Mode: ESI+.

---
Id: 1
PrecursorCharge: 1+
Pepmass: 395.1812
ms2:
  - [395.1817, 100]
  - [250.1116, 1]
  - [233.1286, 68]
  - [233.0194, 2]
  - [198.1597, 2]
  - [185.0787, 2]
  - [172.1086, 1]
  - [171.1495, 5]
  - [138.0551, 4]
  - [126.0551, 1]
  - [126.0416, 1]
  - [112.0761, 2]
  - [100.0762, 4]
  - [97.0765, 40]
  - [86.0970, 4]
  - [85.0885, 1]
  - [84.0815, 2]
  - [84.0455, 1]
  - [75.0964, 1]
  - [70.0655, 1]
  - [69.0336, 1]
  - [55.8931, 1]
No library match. No formula scored well. Losses from the precursor: C6H10O5 to 233.1286. Small ions: 171.1495 C9H19N2O+, 138.0551 C7H8NO2+, 100.0762 C5H10NO+, 97.0765 C5H9N2+, 86.0970 C5H12N+. RT 4.2 min.

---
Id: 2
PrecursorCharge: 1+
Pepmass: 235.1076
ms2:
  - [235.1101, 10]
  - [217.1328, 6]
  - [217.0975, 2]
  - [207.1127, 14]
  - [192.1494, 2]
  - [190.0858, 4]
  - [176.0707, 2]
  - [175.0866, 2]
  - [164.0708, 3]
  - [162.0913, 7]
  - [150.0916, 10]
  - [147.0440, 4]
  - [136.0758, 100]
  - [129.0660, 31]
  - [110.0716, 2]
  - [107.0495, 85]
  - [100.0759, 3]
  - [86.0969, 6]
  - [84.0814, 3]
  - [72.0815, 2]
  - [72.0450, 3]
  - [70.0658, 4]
Tentatively cyclo(L-Tyr-Ala), CC1NC(=O)C(Cc2ccc(O)cc2)NC1=O or a related isomer (C12H14N2O3, [M+H]+). Confidence 0.69. RT 4.2 min.
Structure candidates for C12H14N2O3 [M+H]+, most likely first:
  cyclo(L-Tyr-Ala), CC1NC(=O)C(Cc2ccc(O)cc2)NC1=O: 69%
  CC(O)C1=NC(Cc2ccc(O)cc2)C(=O)N1 (in silico): 3%
  none of these: 28%

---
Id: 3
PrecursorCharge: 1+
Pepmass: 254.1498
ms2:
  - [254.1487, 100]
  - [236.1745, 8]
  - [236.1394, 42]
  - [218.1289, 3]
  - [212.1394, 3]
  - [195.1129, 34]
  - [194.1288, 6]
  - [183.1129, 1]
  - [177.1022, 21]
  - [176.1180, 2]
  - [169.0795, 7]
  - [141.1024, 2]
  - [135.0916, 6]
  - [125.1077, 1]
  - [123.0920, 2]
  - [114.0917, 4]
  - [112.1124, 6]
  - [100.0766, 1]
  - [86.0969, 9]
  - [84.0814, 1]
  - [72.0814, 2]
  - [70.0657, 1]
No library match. No formula scored well. Losses from the precursor: H2O to 236.1394, C2H4O2 to 194.1288. Small ions: 141.1024 C7H13N2O+, 114.0917 C6H12NO+, 112.1124 C7H14N+, 86.0969 C5H12N+. Commonly read as 86.0969 (leucine or isoleucine immonium), though other structures fit. RT 4.2 min.

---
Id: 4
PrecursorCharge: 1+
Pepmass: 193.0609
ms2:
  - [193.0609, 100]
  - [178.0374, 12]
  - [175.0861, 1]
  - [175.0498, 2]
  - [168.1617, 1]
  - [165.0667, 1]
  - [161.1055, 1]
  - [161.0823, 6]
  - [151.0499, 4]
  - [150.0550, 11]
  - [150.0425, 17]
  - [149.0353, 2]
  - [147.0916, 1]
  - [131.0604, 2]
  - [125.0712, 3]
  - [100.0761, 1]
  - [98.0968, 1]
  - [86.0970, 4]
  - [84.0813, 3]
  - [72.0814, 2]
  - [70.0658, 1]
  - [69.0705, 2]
Ion C9H9N2O3+, likely [M+H]+ of C9H8N2O3; structure open. Confidence 0.80. RT 4.2 min.
Structure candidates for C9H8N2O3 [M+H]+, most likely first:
  9-hydroxy-3-methoxypyrido[1,2-a]pyrazin-6-one, COc1cn2c(=O)ccc(O)c2cn1: 16%
  7-hydroxy-6-methoxy-1H-quinazolin-2-one, COc1cc2cnc(=O)[nH]c2cc1O: 4%
  6-methoxy-2,3-dihydrophthalazine-1,4-dione, COc1ccc2c(=O)[nH][nH]c(=O)c2c1: 3%
  none of these: 77%

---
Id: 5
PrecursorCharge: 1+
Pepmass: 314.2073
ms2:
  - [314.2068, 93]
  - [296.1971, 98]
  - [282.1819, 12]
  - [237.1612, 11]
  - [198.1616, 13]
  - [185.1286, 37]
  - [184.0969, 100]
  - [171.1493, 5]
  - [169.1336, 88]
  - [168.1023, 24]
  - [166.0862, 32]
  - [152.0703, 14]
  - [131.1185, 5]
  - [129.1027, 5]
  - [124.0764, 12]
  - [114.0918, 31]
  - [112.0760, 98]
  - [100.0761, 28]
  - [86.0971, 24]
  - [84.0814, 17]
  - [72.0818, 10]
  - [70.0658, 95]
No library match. No formula scored well. Losses from the precursor: H2O to 296.1971, CH4O to 282.1819. Small ions: 129.1027 C6H13N2O+, 124.0764 C7H10NO+, 114.0918 C6H12NO+, 112.0760 C6H10NO+, 100.0761 C5H10NO+, 86.0971 C5H12N+, 84.0814 C5H10N+, 70.0658 C4H8N+. Commonly read as 86.0971 (leucine or isoleucine immonium), 84.0814 (lysine or pipecolate immonium), 70.0658 (proline immonium), though other structures fit. RT 4.2 min.

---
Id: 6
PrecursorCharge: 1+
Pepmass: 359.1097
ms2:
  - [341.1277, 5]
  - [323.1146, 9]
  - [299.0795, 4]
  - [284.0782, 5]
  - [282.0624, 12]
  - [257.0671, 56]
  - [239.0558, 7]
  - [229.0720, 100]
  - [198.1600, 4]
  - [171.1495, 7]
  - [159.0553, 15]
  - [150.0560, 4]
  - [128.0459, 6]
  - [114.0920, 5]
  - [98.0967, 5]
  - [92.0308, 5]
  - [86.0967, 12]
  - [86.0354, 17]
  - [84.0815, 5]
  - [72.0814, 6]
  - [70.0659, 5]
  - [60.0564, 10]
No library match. No formula scored well. Small ions: 86.0967 C5H12N+, 72.0814 C4H10N+, 70.0659 C4H8N+. RT 4.2 min.

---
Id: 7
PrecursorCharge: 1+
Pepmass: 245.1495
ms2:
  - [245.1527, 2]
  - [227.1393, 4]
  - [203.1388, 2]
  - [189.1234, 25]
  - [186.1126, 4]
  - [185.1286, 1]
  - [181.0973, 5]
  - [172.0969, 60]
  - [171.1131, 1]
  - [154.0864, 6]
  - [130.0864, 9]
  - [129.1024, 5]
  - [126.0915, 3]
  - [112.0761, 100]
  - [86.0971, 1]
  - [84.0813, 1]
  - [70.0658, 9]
Ion C11H21N2O4+, likely [M+H]+ of C11H20N2O4; structure open. Confidence 0.77. RT 4.2 min.

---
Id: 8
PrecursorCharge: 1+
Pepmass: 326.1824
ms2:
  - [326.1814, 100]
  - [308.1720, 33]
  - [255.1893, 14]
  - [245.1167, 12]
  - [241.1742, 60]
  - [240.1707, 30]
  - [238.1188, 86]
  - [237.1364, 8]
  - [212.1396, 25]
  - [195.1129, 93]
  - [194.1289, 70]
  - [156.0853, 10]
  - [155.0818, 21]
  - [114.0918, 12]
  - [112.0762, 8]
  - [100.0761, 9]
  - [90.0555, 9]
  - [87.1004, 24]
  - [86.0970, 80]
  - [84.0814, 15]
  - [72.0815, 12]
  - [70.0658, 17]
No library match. No formula scored well. Losses from the precursor: H2O to 308.1720. Small ions: 155.0818 C7H11N2O2+, 114.0918 C6H12NO+, 100.0761 C5H10NO+, 90.0555 C3H8NO2+, 86.0970 C5H12N+, 84.0814 C5H10N+, 72.0815 C4H10N+, 70.0658 C4H8N+. Commonly read as 86.0970 (leucine or isoleucine immonium), 84.0814 (lysine or pipecolate immonium), 70.0658 (proline immonium), though other structures fit. RT 4.3 min.

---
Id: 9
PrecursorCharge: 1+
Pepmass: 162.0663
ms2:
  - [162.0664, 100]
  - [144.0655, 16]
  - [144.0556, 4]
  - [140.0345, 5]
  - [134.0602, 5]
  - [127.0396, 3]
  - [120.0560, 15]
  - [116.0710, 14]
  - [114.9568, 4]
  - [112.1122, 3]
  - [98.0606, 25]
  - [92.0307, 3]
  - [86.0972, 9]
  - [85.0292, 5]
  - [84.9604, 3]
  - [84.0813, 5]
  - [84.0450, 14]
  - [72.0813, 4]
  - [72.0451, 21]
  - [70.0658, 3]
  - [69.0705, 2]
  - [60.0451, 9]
Ion C8H8N3O+, likely [M+H]+ of C8H7N3O; structure open. RT 4.3 min.

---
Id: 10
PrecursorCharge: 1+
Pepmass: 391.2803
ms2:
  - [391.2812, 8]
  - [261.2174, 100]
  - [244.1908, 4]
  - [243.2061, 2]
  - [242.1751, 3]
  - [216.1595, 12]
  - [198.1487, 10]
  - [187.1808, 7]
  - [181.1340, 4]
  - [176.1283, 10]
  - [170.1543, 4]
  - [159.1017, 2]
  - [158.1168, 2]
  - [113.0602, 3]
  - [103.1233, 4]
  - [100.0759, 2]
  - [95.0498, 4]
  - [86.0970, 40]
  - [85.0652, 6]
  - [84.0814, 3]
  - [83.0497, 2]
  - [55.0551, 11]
Best ion formula, uncertain: C19H39N2O6+. Confidence 0.61. RT 4.3 min.

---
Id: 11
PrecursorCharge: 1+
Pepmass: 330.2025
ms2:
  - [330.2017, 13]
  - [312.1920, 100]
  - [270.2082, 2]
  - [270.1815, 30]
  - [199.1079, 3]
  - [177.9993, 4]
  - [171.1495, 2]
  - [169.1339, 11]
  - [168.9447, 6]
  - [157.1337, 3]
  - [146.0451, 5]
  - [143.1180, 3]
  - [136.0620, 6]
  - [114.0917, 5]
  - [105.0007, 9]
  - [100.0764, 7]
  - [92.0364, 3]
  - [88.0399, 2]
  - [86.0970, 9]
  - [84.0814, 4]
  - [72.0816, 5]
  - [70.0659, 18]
Ion formula C15H28N3O5+; adduct and structure open. RT 4.3 min.

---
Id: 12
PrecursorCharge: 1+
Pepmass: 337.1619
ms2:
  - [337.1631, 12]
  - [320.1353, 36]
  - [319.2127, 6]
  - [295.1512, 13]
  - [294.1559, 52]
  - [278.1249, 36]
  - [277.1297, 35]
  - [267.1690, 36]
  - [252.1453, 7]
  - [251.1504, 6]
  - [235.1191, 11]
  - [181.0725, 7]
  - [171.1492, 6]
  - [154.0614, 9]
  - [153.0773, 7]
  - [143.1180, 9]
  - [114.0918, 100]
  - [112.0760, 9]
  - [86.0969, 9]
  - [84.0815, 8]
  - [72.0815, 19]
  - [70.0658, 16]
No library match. Formula candidates: C14H29N2O3S2+ (80% of fragment height). Small ions: 154.0614 C6H8N3O2+, 143.1180 C7H15N2O+, 114.0918 C6H12NO+, 112.0760 C6H10NO+, 86.0969 C5H12N+, 84.0815 C5H10N+, 72.0815 C4H10N+, 70.0658 C4H8N+. Commonly read as 70.0658 (proline immonium), though other structures fit. RT 4.3 min.

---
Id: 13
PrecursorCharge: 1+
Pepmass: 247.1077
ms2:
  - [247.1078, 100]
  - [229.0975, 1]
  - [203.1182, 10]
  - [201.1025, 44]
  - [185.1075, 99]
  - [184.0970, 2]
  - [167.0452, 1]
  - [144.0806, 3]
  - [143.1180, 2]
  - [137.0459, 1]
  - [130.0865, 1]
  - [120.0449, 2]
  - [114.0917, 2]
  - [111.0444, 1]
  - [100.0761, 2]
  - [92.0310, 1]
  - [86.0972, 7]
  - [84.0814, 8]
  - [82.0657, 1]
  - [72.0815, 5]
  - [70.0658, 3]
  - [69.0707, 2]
Ion C13H15N2O3+, likely [M+H]+ of C13H14N2O3; structure open. Confidence 0.72. RT 4.4 min.

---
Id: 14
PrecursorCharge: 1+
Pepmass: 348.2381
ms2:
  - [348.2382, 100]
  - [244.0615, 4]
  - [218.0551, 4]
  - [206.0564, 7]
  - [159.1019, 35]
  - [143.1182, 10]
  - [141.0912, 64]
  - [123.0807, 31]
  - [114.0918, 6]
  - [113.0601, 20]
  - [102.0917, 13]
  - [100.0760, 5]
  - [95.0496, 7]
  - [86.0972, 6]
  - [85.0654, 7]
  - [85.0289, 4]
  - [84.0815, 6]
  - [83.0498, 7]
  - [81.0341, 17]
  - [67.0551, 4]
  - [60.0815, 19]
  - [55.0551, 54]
Best ion formula, uncertain: C17H34NO6+. Confidence 0.83. RT 4.4 min.
Structure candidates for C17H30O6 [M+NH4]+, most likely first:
  CC(C)OC(=O)C1CC1CCC(C)OC1OC(C)C(O)CC1O: 26%
  CCCOC(=O)C1CC1CCC(C)OC1OC(C)C(O)CC1O: 9%
  CC(CCC=CC(=O)OC(C)(C)C)OC1OC(C)C(O)CC1O: 5%
  ascr#17, CC(CCCCCCC=CC(=O)O)OC1OC(C)C(O)CC1O: 5%
  none of these: 55%

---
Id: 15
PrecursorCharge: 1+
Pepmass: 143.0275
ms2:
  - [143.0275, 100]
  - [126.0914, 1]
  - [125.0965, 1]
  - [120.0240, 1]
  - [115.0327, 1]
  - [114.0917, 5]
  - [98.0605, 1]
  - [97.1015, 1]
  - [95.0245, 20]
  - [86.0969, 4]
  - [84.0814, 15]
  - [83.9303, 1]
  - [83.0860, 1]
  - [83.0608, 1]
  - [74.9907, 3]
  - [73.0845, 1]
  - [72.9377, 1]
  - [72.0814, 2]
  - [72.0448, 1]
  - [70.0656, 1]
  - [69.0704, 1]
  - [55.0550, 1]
Best ion formula, uncertain: C5H7N2OS+. RT 4.4 min.

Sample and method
Sample origin: Caenorhabditis elegans
MS platform: Q Exactive HF
Sample: material: spent medium (exo-metabolome); method: MS2 acquisition: top5; genotype: glo-1 null mutant
Data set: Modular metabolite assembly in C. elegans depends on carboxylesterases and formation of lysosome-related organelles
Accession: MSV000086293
